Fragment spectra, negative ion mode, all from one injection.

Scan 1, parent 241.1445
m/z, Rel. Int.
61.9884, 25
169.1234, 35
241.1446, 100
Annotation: Ion formula C13H21O4-; adduct and structure open. This scan alone may not settle the call.
Annotated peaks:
- 241.1446 precursor
- 169.1234 C10H17O2- (C3H4O2 lost)

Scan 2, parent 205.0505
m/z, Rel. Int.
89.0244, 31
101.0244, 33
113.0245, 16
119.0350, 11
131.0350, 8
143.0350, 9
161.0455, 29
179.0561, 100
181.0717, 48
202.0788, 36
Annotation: Tentative composition C11H9O4-. Some main peaks are unassigned, so the spectrum may be mixed.

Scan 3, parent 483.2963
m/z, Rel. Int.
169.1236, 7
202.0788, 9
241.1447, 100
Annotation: Ion formula C26H43O8-; adduct and structure open.
Annotated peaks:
- 241.1447 C13H21O4-
- 169.1236 C10H17O2-

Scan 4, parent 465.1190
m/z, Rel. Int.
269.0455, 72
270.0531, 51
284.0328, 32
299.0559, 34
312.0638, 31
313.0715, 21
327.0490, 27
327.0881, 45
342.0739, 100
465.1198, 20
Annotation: C25H21O9-; most likely C25H22O9 as [M-H]-. No structure assigned.
Annotated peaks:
- 465.1198 precursor
- 342.0739 C18H14O7-•
- 327.0881 C18H15O6-
- 313.0715 C17H13O6-
- 312.0638 C17H12O6-•
- 299.0559 C16H11O6-
- 284.0328 C15H8O6-•
- 270.0531 C15H10O5-•
- 269.0455 C15H9O5-

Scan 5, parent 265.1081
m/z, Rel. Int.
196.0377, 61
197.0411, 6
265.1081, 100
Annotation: C14H17O5-; most likely C14H18O5 as [M-H]-. No structure assigned. This scan alone may not settle the call.
Annotated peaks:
- 265.1081 precursor
- 196.0377 C9H8O5-•

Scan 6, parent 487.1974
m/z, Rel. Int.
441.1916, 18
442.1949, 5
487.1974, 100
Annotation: Tentative composition C26H31O9-.
Annotated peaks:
- 487.1974 precursor
- 441.1916 C25H29O7- (CH2O2 lost)

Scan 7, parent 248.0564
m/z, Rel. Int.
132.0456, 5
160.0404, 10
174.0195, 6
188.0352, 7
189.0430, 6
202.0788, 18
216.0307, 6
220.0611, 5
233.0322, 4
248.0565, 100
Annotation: Ion formula C12H10NO5-; adduct and structure open.
Annotated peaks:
- 248.0565 precursor
- 233.0322 C11H7NO5-•
- 220.0611 C11H10NO4- (CO lost)
- 216.0307 C11H6NO4- (CH4O lost)
- 189.0430 C10H7NO3-•
- 188.0352 C10H6NO3- (C2H4O2 lost)
- 160.0404 C9H6NO2- (C3H4O3 lost)
- 132.0456 C8H6NO-

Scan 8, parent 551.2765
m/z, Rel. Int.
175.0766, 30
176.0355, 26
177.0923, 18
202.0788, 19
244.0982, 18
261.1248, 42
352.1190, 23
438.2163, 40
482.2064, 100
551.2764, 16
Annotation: C31H39N2O7-; most likely C31H40N2O7 as [M-H]-. No structure assigned.
Annotated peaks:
- 551.2764 precursor
- 482.2064 C26H30N2O7-•
- 438.2163 C25H30N2O5-•
- 352.1190 C20H18NO5-
- 261.1248 C14H17N2O3-
- 244.0982 C14H14NO3-
- 177.0923 C11H13O2-
- 176.0355 C9H6NO3-
- 175.0766 C11H11O2-

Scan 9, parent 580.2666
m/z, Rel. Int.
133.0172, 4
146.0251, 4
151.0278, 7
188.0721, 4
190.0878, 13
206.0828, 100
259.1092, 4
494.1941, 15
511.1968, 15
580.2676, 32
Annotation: Tentative formulas, best first: C31H38N3O8- (score 0.47, explains 97%).

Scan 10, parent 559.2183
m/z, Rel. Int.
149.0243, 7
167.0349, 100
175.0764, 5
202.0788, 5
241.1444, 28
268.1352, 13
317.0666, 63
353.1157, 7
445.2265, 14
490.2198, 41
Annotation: Tentative composition C29H35O11-.
Annotated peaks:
- 490.2198 C26H34O9-•
- 317.0666 C16H13O7-
- 241.1444 C13H21O4-
- 175.0764 C11H11O2-
- 167.0349 C8H7O4-
- 149.0243 C8H5O3-

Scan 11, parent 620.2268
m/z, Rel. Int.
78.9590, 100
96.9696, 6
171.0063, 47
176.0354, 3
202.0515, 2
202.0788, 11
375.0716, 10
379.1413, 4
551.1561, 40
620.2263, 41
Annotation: Tentative formulas, best first: C30H39NO11P- (score 0.66, explains 100%). Top candidate: [M-H]- of C30H40NO11P. Under C30H39NO11P-: fragment formulas: 171.0063 C3H8O6P-, 96.9696 H2O4P-, 78.9590 O3P-.

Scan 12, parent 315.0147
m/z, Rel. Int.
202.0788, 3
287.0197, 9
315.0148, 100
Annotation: Tentative composition C15H7O8-.

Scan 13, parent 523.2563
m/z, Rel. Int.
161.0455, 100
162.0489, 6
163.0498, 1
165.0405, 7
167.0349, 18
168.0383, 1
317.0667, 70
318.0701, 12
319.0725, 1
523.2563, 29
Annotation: Tentative composition C28H35N4O6-. This scan alone may not settle the call.
Annotated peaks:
- 523.2563 precursor
- 167.0349 C8H7O4-
- 165.0405 C5H9O6-
- 161.0455 C6H9O5-

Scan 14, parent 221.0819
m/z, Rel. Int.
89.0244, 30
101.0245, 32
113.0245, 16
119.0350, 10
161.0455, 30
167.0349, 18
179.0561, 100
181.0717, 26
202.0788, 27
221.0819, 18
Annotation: Ion formula C12H13O4-; adduct and structure open. Some main peaks are unassigned, so the spectrum may be mixed.

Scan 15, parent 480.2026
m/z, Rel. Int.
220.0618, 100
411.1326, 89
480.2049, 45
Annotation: Tentative composition C27H30NO7-.
Annotated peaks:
- 480.2049 precursor
- 411.1326 C22H21NO7-•
- 220.0618 C11H10NO4-

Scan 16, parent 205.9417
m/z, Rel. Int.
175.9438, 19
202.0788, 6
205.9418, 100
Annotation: C6H2Cl2NO3-; most likely C6H3Cl2NO3 as [M-H]-. No structure assigned.

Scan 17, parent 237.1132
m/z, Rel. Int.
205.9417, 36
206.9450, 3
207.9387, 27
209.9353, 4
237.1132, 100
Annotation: Tentative composition C13H17O4-.

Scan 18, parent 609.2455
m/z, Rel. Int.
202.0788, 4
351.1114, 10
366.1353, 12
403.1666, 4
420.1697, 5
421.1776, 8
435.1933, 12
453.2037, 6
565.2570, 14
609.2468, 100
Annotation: Mass differences fit CO2 to 565.2570. Tentative formulas, best first: C32H37N2O10- (score 0.46, explains 100%).

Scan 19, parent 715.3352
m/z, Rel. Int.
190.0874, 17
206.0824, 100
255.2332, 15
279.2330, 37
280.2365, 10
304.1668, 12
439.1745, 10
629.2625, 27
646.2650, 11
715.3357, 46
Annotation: Tentative formulas, best first: C39H47N4O9- (score 0.09, explains 90%).

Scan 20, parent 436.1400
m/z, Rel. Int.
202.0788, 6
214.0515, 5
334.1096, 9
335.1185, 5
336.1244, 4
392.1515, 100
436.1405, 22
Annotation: Tentative composition C24H22NO7-.
Annotated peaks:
- 436.1405 precursor
- 392.1515 C23H22NO5- (CO2 lost)
- 214.0515 C12H8NO3-

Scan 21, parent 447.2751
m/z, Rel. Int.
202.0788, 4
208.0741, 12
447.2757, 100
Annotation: Tentative composition C26H39O6-.
Candidates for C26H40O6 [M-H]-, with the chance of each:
- COC(=O)C1=C(C)C(C)(CC=C(C)CCC=C(C)CCC(O)C(C)(C)O)C(=O)C(C)=C1O (48%)
- not listed (52%)
Annotated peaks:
- 447.2757 precursor
- 208.0741 C11H12O4-•

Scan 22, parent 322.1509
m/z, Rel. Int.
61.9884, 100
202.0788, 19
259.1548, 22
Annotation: Tentative composition C13H24NO8-.

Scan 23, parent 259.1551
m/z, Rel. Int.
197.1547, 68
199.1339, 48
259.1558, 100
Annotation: Ion formula C13H23O5-; adduct and structure open.
Annotated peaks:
- 259.1558 precursor
- 199.1339 C11H19O3- (C2H4O2 lost)
- 197.1547 C12H21O2- (CH2O3 lost)

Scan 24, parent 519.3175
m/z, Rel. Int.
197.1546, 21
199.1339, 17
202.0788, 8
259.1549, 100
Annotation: Tentative composition C26H47O10-.
Annotated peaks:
- 259.1549 C13H23O5-
- 199.1339 C11H19O3-
- 197.1546 C12H21O2-

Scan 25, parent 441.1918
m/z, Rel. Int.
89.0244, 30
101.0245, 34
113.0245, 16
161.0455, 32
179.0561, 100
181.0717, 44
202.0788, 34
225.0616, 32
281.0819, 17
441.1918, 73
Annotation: Tentative composition C25H29O7-.
Annotated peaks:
- 441.1918 precursor
- 281.0819 C17H13O4-
- 181.0717 C6H13O6-
- 179.0561 C6H11O6-
- 161.0455 C6H9O5-
- 113.0245 C5H5O3-
- 101.0245 C4H5O3-
- 89.0244 C3H5O3-

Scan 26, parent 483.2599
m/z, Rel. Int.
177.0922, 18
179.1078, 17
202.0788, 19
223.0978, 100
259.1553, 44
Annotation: Tentative formulas, best first: C25H39O9- (score 0.89, explains 100%). Top candidate: [M-H]- of C25H40O9. Under C25H39O9-: main product ions: 259.1553 C13H23O5-, 223.0978 C12H15O4-, 179.1078 C11H15O2-, 177.0922 C11H13O2-.

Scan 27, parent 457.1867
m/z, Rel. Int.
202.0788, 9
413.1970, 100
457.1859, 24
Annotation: Ion formula C25H29O8-; adduct and structure open.
Annotated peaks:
- 457.1859 precursor
- 413.1970 C24H29O6- (CO2 lost)

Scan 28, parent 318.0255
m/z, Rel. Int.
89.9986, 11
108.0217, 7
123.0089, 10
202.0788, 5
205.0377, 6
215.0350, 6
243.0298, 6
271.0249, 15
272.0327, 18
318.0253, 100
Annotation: C14H8NO8-; most likely C14H9NO8 as [M-H]-. No structure assigned.
Annotated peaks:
- 318.0253 precursor
- 243.0298 C13H7O5- (CHNO3 lost)
- 215.0350 C12H7O4-
- 108.0217 C6H4O2-•

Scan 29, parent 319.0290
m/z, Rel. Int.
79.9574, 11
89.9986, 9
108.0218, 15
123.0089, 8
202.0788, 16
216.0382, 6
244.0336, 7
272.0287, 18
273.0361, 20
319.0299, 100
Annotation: Ion formula C14H8NO8-; adduct and structure open. What was isolated is the M+1 isotope of that ion.

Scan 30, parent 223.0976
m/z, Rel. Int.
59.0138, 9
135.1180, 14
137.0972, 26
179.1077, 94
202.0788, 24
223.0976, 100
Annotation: [M-H]- of C12H16O4, probably Olivetolcarboxylic acid, CCCCCc1cc(O)cc(O)c1C(=O)O. Likely class: Benzene and substituted derivatives.
Candidates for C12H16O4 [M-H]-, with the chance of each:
- Olivetolcarboxylic acid, CCCCCc1cc(O)cc(O)c1C(=O)O (80%)
- not listed (20%)
Annotated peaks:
- 223.0976 precursor
- 179.1077 C11H15O2- (CO2 lost)
- 137.0972 C9H13O- (C3H2O3 lost)
- 135.1180 C10H15- (C2O4 lost)
- 59.0138 C2H3O2-

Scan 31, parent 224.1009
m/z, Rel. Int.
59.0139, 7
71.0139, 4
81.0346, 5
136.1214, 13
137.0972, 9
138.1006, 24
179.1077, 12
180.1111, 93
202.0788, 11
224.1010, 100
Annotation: Ion formula C12H15O4-; adduct and structure open. What was isolated is the M+1 isotope of that ion.

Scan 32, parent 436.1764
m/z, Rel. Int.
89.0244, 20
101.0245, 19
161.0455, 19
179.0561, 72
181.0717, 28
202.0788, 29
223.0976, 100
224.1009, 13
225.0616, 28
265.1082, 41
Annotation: C25H26NO6-; most likely C25H27NO6 as [M-H]-. No structure assigned. This scan alone may not settle the call.
Annotated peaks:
- 265.1082 C14H17O5-
- 223.0976 C12H15O4-
- 181.0717 C6H13O6-
- 179.0561 C6H11O6-
- 161.0455 C6H9O5-
- 101.0245 C4H5O3-
- 89.0244 C3H5O3-

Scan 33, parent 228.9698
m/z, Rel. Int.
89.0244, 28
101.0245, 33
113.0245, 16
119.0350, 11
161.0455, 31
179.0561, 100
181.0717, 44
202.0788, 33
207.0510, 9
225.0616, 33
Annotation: Ion formula C8H7BrNO2-; adduct and structure open. What was isolated is the M+1 isotope of that ion.

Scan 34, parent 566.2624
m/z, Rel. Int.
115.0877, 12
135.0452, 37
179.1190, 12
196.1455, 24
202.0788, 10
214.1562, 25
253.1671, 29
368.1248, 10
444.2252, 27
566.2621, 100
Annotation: Tentative formulas, best first: C29H36N5O7- (score 0.67, explains 100%). Top candidate: [M-H]- of C29H37N5O7. Under C29H36N5O7-: main product ions: 444.2252 C22H30N5O5-, 368.1248 C19H18N3O5-, 253.1671 C12H21N4O2-, 214.1562 C10H20N3O2-, 196.1455 C10H18N3O-, 179.1190 C10H15N2O-, 135.0452 C8H7O2-, 115.0877 C5H11N2O-.
